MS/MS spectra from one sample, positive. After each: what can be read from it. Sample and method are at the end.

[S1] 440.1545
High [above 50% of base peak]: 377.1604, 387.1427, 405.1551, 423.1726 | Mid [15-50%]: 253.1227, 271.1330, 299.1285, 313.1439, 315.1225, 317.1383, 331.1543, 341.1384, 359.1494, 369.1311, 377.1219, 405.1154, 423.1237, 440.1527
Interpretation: Unassigned. RT = 264 s

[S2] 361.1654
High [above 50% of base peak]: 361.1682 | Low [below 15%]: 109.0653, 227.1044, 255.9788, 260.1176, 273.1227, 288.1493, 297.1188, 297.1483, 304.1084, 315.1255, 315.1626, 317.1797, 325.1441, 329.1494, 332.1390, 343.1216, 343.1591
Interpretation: Losses from the precursor: C2H6O to 315.1255. Fragments with one fitting formula: 109.0653 C7H9O+. RT = 264 s

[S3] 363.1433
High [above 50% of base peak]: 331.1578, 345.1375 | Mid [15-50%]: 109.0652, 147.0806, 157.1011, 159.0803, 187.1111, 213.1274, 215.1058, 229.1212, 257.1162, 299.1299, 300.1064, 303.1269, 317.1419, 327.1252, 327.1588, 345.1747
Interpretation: Fragments with one fitting formula: 109.0652 C7H9O+. RT = 266 s

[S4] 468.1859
High [above 50% of base peak]: 387.1417, 405.1555 [C21H25O8+ (CH5NO2 lost)], 415.1319, 433.1439, 451.1603 [C22H27O10+ (NH3 lost)] | Mid [15-50%]: 109.0653 [C7H9O+], 161.0963, 299.1280 [C18H19O4+], 327.1230 [C19H19O5+], 341.1383 [C20H21O5+], 345.1331 [C19H21O6+], 359.1487 [C20H23O6+], 369.1296, 369.1763, 373.1284 [C20H21O7+ (C2H9NO3 lost)], 387.1822, 415.1876, 433.1939
Interpretation: Ion C22H30NO10+, likely [M+NH4]+ of C22H26O10; structure open. RT = 269 s

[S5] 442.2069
High [above 50% of base peak]: 361.1274, 379.1362, 389.1599 [C21H25O7+ (2 H2O + NH3 lost)], 407.1326, 407.1723 [C21H27O8+ (H2O + NH3 lost)], 425.1367 | Mid [15-50%]: 109.0652 [C7H9O+], 301.1435 [C18H21O4+], 315.1221, 317.1383 [C18H21O5+], 319.1170, 333.1330 [C18H21O6+], 343.1168, 343.1541 [C20H23O5+ (CH9NO4 lost)], 347.1471, 361.1651 [C20H25O6+ (CH7NO3 lost)], 371.1490 [C21H23O6+ (H9NO3 lost)], 389.1211
Interpretation: Ion C21H32NO9+, likely [M+NH4]+ of C21H28O9; structure open. RT = 272 s

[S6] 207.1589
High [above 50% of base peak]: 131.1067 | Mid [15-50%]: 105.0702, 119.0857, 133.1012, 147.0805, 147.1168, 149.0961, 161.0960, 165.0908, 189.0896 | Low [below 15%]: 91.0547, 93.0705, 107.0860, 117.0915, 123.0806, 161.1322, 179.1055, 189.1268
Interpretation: Ion C10H23O4+, likely [M+H]+ of C10H22O4; structure open. RT = 272 s

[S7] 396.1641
High [above 50% of base peak]: 333.1334 [C18H21O6+ (CH5NO2 lost)], 361.1279 [C19H21O7+ (H2O + NH3 lost)], 361.1657, 379.1384 [C19H23O8+ (NH3 lost)], 396.1664 [precursor] | Mid [15-50%]: 241.1217, 269.1173 [C17H17O3+], 287.1277 [C17H19O4+], 297.1127 [C18H17O4+ (CH9NO4 lost)], 297.1484, 315.1228 [C18H19O5+ (CH7NO3 lost)], 315.1590, 325.1436, 333.1700, 343.1170, 343.1543, 378.1532, 379.1769
Interpretation: Ion C19H26NO8+, likely [M+NH4]+ of C19H22O8; structure open. RT = 274 s

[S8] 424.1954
High [above 50% of base peak]: 343.1547 [C20H23O5+ (CH7NO3 lost)], 361.1281 [C19H21O7+ (C2H9NO lost)], 389.1219, 389.1601 [C21H25O7+ (H2O + NH3 lost)], 407.1331, 407.1725 [C21H27O8+ (NH3 lost)] | Mid [15-50%]: 255.1389 [C17H19O2+], 257.1165, 283.1326 [C18H19O3+], 297.1483 [C19H21O3+], 301.1440 [C18H21O4+], 315.1224 [C18H19O5+], 325.1432 [C20H21O4+ (CH9NO4 lost)], 329.1388 [C19H21O5+ (C2H9NO3 lost)], 343.1168, 361.1657 [C20H25O6+ (CH5NO2 lost)], 371.1046, 371.1511 [C21H23O6+ (2 H2O + NH3 lost)]
Interpretation: Ion C21H30NO8+, likely [M+NH4]+ of C21H26O8; structure open. RT = 274 s

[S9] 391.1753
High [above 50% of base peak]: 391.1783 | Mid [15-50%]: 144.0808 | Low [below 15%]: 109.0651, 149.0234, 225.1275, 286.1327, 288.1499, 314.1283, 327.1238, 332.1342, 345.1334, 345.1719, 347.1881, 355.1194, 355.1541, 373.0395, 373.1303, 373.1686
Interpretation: Losses from the precursor: CH2O2 to 345.1719. Fragments with one fitting formula: 144.0808 C10H10N+, 109.0651 C7H9O+. RT = 275 s

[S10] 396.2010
High [above 50% of base peak]: 333.1333 [C18H21O6+ (C2H9NO lost)], 361.1278, 379.1384 | Mid [15-50%]: 183.1167 [C14H15+], 227.1071, 255.1014, 269.1172 [C17H17O3+], 283.0964 [C17H15O4+], 287.1277 [C17H19O4+], 297.1483 [C19H21O3+ (CH9NO4 lost)], 315.1226 [C18H19O5+ (C2H11NO2 lost)], 315.1590 [C19H23O4+ (CH7NO3 lost)], 333.1703 [C19H25O5+ (CH5NO2 lost)], 343.1171, 343.1543 [C20H23O5+ (2 H2O + NH3 lost)], 361.1654 [C20H25O6+ (H2O + NH3 lost)], 378.1557, 379.1767 [C20H27O7+ (NH3 lost)]
Interpretation: Ion C20H30NO7+, likely [M+NH4]+ of C20H26O7; structure open. RT = 276 s

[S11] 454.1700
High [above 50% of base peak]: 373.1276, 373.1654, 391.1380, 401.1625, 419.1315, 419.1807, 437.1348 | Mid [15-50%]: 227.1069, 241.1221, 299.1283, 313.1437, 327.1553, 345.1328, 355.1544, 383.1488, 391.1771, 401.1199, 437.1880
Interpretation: Ion formula probably C21H28NO10+. A better scan would help confirm this. RT = 276 s

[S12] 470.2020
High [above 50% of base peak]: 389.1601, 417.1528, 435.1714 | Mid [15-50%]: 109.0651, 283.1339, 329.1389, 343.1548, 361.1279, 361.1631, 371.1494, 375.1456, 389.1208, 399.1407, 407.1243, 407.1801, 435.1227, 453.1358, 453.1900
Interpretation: Fragments with one fitting formula: 109.0651 C7H9O+. RT = 281 s

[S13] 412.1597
High [above 50% of base peak]: 331.1545, 349.1277 [C18H21O7+ (CH5NO2 lost)], 359.1493, 377.1218, 377.1606, 395.1333 [C19H23O9+ (NH3 lost)], 395.1711 | Mid [15-50%]: 229.1220 [C15H17O2+], 257.1169 [C16H17O3+], 271.1331 [C17H19O3+], 285.1487 [C18H21O3+], 303.1231 [C17H19O5+], 313.1437, 317.1388 [C18H21O5+ (CH5NO4 lost)], 331.1173 [C18H19O6+ (CH7NO3 lost)], 341.1387, 349.1656, 359.1115
Interpretation: Ion C19H26NO9+, likely [M+NH4]+ of C19H22O9; structure open. RT = 285 s

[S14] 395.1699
High [above 50% of base peak]: 377.1634, 378.1596, 395.1704 [precursor] | Mid [15-50%]: 95.0497 [C6H7O+], 109.0650 [C7H9O+], 135.0807, 161.0958, 173.0958, 201.0908 [C13H13O2+], 229.1219 [C15H17O2+], 271.1328 [C17H19O3+], 313.1439 [C19H21O4+ (CH6O4 lost)], 317.1387 [C18H21O5+ (C2H6O3 lost)], 331.1540 [C19H23O5+ (CH2O2 + H2O lost)], 341.1385 [C20H21O5+ (3 H2O lost)], 359.1479, 360.1480, 377.1231
Interpretation: Ion C20H27O8+, likely [M+H]+ of C20H26O8; structure open. RT = 286 s

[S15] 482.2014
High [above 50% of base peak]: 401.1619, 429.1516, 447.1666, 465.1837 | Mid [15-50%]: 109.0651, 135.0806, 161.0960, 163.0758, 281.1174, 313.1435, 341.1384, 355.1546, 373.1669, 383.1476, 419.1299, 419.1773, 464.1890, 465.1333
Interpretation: Losses from the precursor: H2O + NH3 to 447.1666. Fragments with one fitting formula: 109.0651 C7H9O+. RT = 287 s

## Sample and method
Source given for the study: environmental samples
Acquired on: Q Exactive
Preparation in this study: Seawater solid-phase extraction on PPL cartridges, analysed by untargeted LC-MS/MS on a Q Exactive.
Material: coastal sea water DOM
Extract: PPL solid-phase extraction
Project: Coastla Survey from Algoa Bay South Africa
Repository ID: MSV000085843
